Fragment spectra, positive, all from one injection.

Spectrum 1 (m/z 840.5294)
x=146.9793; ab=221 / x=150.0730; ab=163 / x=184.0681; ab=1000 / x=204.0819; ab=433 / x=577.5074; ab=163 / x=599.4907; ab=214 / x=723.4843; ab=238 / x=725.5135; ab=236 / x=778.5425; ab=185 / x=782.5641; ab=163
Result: No annotation. tR 8.0 min.

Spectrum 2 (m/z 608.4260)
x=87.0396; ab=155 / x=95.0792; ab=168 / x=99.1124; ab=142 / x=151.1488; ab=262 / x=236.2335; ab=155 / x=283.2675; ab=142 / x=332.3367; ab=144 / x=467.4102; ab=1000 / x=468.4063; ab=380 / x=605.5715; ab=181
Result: Best ion formula, uncertain: C31H63NO8P+. tR 9.3 min.

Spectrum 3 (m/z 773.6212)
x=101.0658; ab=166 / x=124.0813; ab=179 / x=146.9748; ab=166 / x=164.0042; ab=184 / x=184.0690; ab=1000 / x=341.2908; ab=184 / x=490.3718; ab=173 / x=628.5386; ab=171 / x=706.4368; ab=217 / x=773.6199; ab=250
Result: Best ion formula, uncertain: C44H87NO7P+. The selected precursor is its M+1 isotope peak. tR 11.0 min.

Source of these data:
Species named by the depositors: Homo sapiens
Acquired on: maXis
Preparation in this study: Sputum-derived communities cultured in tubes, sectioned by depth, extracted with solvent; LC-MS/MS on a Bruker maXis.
Sample: material: sputum culture section
Title: 3D WinCF Tubes
